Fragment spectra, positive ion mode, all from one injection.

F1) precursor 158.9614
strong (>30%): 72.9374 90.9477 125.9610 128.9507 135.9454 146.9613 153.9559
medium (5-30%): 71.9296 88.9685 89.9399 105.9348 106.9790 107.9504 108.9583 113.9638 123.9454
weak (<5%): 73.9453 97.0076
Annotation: Reads as inorganic or metal-containing ion. (p = 0.80). RT = 6.8 min

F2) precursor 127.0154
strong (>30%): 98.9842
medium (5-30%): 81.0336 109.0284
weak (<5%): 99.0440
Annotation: Likely Ethyl dihydrogen phosphate, CCOP(=O)(O)O (C2H7O4P, [M+H]+). Class: Organic phosphoric acids and derivatives. (p = 0.79). RT = 6.8 min.
Ranked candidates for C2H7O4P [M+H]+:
  Ethyl dihydrogen phosphate, CCOP(=O)(O)O, p=79%
  something else, p=21%
Peak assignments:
  98.9842: H4O4P+

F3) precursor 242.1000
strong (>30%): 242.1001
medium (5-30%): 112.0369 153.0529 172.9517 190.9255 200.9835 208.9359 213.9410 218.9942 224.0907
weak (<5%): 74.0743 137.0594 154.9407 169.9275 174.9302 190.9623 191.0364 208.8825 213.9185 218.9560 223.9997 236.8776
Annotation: Ion formula C9H17NNaO5+; adduct and structure open. RT = 6.9 min

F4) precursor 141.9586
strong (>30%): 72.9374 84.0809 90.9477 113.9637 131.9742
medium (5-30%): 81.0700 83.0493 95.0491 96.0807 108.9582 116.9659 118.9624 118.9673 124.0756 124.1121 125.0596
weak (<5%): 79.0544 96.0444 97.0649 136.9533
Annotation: Reads as inorganic or metal-containing ion. (p = 0.80). RT = 6.9 min

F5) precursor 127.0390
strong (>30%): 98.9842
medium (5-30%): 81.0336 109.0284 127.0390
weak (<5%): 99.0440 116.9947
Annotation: Ion formula C6H7O3+; adduct and structure open. Some main peaks are unassigned, so the spectrum may be mixed. RT = 6.9 min

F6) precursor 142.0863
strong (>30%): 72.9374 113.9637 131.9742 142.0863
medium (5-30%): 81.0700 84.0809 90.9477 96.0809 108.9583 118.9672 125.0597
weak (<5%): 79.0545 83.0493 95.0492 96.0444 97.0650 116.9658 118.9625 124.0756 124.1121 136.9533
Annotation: Tentative composition C7H12NO2+. RT = 6.9 min

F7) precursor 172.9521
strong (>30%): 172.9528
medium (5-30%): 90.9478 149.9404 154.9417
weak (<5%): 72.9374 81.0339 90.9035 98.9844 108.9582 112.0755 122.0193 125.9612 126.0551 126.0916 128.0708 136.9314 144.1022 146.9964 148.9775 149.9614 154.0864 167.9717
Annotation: Reads as iron adduct ion (FeC2H3N3O3+). (p = 0.83). RT = 6.9 min

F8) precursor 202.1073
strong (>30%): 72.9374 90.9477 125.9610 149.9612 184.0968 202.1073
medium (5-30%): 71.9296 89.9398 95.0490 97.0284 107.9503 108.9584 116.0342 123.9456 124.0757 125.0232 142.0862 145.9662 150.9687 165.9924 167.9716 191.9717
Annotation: Tentative composition C9H16NO4+. Some main peaks are unassigned, so the spectrum may be mixed. RT = 7.0 min

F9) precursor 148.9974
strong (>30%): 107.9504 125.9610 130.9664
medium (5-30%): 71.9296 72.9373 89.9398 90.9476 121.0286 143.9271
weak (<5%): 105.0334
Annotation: Ion formula C2H7NaO4P+; adduct and structure open. Another ion of the same compound would help confirm this. Some main peaks are unassigned, so the spectrum may be mixed. RT = 7.0 min

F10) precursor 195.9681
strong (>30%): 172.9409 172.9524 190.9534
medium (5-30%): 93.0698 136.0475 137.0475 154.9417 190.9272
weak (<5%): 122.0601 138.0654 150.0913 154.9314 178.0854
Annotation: Reads as inorganic or metal-containing ion. A better scan would help confirm this. (p = 0.78). RT = 7.0 min

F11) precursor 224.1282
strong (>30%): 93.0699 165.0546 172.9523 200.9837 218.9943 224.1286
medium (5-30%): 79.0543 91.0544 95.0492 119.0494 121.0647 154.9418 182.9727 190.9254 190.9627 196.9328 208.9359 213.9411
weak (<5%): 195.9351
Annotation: Tentative composition C12H18NO3+. RT = 7.0 min

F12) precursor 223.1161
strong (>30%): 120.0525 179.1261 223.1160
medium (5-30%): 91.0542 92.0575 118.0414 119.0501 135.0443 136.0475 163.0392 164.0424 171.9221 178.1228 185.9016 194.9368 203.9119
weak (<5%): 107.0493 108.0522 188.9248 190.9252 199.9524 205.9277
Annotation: Ion formula C12H16NO3+; adduct and structure open. What was isolated is the M+1 isotope of that ion. RT = 7.1 min

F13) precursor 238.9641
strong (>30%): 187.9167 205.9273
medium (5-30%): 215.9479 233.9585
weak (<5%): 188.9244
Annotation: Reads as inorganic or metal-containing ion. (p = 0.80). RT = 7.1 min

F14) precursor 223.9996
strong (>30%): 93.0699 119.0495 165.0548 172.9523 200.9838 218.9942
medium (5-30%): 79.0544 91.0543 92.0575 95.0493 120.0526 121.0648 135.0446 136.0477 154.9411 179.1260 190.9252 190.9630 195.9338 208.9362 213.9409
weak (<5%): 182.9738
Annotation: Not annotated. RT = 7.1 min

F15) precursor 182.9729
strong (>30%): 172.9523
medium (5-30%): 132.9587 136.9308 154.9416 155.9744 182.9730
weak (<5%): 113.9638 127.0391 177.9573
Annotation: Reads as inorganic or metal-containing ion. (p = 0.80). RT = 7.1 min

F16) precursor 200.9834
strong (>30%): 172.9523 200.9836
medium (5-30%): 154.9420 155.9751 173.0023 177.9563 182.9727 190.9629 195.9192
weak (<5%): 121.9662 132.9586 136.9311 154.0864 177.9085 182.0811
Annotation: Reads as inorganic or metal-containing ion. (p = 0.80). RT = 7.1 min

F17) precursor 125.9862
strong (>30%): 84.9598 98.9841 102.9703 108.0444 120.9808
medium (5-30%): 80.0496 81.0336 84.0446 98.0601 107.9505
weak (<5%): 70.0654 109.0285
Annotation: Reads as calcium adduct ion (CaC3H4NO2+). (p = 0.65). RT = 7.2 min

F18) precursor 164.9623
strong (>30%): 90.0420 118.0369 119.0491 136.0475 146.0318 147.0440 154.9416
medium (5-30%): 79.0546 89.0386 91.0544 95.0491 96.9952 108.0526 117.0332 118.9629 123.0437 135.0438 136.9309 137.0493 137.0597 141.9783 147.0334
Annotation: Neutral losses: C2H4 to 136.9309. RT = 7.2 min

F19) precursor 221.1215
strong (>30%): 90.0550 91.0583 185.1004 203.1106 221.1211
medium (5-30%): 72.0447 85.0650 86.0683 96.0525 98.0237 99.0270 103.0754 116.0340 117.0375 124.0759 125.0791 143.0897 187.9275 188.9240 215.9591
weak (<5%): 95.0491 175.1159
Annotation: Ion formula C9H18NO5+; adduct and structure open. What was isolated is the M+1 isotope of that ion. RT = 7.2 min

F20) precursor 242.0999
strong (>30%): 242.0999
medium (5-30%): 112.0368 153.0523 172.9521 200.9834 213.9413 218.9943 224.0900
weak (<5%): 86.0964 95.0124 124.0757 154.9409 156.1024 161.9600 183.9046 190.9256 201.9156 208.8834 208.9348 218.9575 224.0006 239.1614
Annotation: Ion formula C9H17NNaO5+; adduct and structure open. RT = 7.2 min

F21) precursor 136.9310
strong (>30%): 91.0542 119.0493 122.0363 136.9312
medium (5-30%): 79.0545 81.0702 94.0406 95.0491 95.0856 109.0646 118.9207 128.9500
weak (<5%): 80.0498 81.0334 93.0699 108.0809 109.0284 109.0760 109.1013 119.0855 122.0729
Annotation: Neutral losses: H2O to 118.9207. RT = 7.3 min

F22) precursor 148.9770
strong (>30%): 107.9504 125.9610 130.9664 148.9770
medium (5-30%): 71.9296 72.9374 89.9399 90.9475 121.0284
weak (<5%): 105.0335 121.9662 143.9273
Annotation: Reads as iron adduct ion (FeC2H7NO3+). (p = 0.97). RT = 7.3 min

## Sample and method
Organism: Solanum lycopersicum
Acquired on: Q Exactive
Study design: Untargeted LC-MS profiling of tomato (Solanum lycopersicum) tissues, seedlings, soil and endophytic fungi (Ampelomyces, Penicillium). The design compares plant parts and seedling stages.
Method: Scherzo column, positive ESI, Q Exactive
Extract: methanol-water (1:1)
Material: Stem
Data set: Tomato Endophyte Positive Mode
Tags: Tomato, Endophyte
